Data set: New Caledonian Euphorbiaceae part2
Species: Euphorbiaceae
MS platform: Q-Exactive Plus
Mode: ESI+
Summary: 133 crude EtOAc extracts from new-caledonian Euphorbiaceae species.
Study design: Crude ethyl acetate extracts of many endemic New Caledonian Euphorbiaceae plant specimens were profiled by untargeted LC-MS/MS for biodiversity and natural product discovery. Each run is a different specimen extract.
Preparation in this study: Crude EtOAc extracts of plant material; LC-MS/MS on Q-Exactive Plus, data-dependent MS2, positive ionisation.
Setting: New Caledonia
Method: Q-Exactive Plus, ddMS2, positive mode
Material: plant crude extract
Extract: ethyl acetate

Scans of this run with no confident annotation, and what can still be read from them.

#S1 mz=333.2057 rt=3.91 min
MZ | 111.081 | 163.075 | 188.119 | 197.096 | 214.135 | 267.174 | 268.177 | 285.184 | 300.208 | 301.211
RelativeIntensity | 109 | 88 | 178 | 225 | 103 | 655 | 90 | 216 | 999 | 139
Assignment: By mass alone: 111.081 C7H11O+.

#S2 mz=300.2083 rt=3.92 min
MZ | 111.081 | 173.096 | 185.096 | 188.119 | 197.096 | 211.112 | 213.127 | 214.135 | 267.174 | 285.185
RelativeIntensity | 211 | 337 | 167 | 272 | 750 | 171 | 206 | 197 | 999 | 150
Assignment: Probably not a sample metabolite as such: calcium adduct ion, CaC14H32N2O2+. Estimated probability 0.53.

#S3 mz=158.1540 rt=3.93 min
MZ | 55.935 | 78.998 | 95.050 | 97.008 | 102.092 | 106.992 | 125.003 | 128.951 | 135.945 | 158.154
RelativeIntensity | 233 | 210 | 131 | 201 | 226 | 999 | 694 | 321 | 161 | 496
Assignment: By mass alone: 102.092 C5H12NO+.

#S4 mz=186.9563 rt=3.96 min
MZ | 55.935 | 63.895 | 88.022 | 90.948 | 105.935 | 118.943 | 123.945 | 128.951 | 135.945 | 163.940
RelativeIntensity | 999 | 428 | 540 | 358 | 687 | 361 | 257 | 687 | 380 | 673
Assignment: Likely inorganic or metal-containing ion. Estimated probability 0.80.

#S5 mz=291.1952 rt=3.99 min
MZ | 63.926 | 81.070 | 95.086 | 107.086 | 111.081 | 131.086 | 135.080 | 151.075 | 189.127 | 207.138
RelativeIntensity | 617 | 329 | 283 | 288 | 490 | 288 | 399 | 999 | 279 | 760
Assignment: By mass alone: 131.086 C10H11+, 111.081 C7H11O+, 107.086 C8H11+, 95.086 C7H11+, 81.070 C6H9+.

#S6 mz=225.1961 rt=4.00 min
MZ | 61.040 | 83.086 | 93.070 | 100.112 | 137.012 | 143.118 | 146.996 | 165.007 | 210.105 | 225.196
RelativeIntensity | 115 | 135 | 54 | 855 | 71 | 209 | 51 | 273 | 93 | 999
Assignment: By mass alone: 143.118 C7H15N2O+, 100.112 C6H14N+, 93.070 C7H9+, 83.086 C6H11+.

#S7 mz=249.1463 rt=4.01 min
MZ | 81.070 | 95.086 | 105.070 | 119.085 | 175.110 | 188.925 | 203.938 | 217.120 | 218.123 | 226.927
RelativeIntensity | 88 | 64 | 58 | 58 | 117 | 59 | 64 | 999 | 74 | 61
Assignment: By mass alone: 95.086 C7H11+, 81.070 C6H9+.

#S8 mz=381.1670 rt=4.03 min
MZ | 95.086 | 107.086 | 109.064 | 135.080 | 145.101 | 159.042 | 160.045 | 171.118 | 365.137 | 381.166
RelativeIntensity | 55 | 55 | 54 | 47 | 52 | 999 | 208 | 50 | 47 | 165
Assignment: By mass alone: 145.101 C11H13+, 107.086 C8H11+, 95.086 C7H11+.
